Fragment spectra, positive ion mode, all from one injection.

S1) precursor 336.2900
tall, over 33%: 336.290 [precursor]. medium, 8 to 33%: 60.045 [C2H6NO+] / 83.049 [C5H7O+] / 91.893 / 121.101 [C9H13+] / 278.248 [C18H32NO+ loss of C3H6O]. short, up to 8%: 67.055 [C5H7+] / 79.054 [C6H7+] / 95.086 [C7H11+] / 123.081 [C8H11O+].
Result: Best ion formula, uncertain: C21H38NO2+. It comes off at 283 s.

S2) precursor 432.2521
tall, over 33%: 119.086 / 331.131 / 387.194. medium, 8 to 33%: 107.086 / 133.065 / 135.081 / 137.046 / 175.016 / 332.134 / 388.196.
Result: Precursor loses C2H7N to 387.194. By mass alone: 119.086 C9H11+, 107.086 C8H11+. Ranked ion formulas (unconfirmed): C21H39NO6P+ (75% of fragment height). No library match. It comes off at 284 s.

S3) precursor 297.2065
tall, over 33%: 69.070 [C5H9+] / 81.070 [C6H9+] / 95.086 [C7H11+] / 109.101 [C8H13+ loss of C9H16O4] / 123.117 [C9H15+ loss of C8H14O4] / 280.264. medium, 8 to 33%: 83.086 [C6H11+] / 97.101 [C7H13+] / 98.060 / 121.101 [C9H13+ loss of C8H16O4].
Result: Ion formula C17H29O4+; adduct and structure open. It comes off at 285 s.

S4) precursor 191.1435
tall, over 33%: 128.020 / 191.143 [precursor]. medium, 8 to 33%: 69.034 [C4H5O+ loss of C9H14] / 83.049 [C5H7O+ loss of C8H12] / 107.086 [C8H11+ loss of C5H8O] / 110.009 / 121.101 [C9H13+ loss of C4H6O] / 133.101 [C10H13+ loss of C3H6O] / 135.081 [C9H11O+ loss of C4H8] / 173.133 [C13H17+ loss of H2O].
Result: Ion formula C13H19O+; adduct and structure open. It comes off at 286 s.
Structure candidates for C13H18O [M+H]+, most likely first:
- 13% 4-[(E)-but-2-enylidene]-3,5,5-trimethylcyclohex-2-en-1-one, CC=CC=C1C(C)=CC(=O)CC1(C)C
- 13% Damascenone, CC=CC(=O)C1=C(C)C=CCC1(C)C
- 4% 1,5,9-trimethylbicyclo[4.3.1]deca-4,8-dien-3-one, CC1=CC(=O)CC2(C)CC1CC=C2C
- 4% 4,8,8a-trimethyl-1,4a,5,6-tetrahydronaphthalen-2-one, CC1=CC(=O)CC2(C)C(C)=CCCC12
- 3% 5,5,7-trimethyl-3,4,4a,6-tetrahydronaphthalen-2-one, CC1=CC2=CC(=O)CCC2C(C)(C)C1
- 63% something else

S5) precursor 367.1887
tall, over 33%: 90.977 / 180.990 [C4H6O6P+ loss of C12H26O]. medium, 8 to 33%: 91.890 / 95.085 [C7H11+] / 134.984 [C3H4O4P+] / 152.995 [C3H6O5P+] / 162.979 [C4H4O5P+] / 183.065 [C9H11O4+ loss of C7H21O3P] / 199.001 [C4H8O7P+ loss of C12H24] / 349.201.
Result: Ion C16H32O7P+, likely [M+H]+ of C16H31O7P; structure open. Likely class: Organic phosphonic acids and derivatives. This scan alone may not settle the call. It comes off at 288 s.

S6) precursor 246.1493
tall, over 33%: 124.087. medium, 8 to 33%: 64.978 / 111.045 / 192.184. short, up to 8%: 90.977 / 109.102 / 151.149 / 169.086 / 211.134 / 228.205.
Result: By mass alone: 151.149 C11H19+, 111.045 C6H7O2+, 109.102 C8H13+. No formula scored well. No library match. It comes off at 291 s.

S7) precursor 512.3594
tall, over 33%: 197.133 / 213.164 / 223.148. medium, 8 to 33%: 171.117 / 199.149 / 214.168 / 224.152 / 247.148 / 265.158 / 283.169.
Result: By mass alone: 171.117 C13H15+. No formula scored well. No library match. It comes off at 294 s.

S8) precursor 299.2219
tall, over 33%: 263.201 [C17H27O2+ loss of 2 H2O] / 282.279. medium, 8 to 33%: 60.045 / 81.070 [C6H9+] / 89.060 / 109.101 [C8H13+ loss of C9H18O4] / 133.086 / 223.148 / 235.206 [C16H27O+ loss of CH2O2 + H2O] / 283.175.
Result: Best ion formula, uncertain: C17H31O4+. It comes off at 295 s.

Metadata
Sample origin: Homo sapiens
MS platform: Q Exactive
Study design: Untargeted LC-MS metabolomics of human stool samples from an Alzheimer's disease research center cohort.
Material: stool
Title: U19 Stanford ADRC Samples
Keywords: metabolomics, stool samples
Accession: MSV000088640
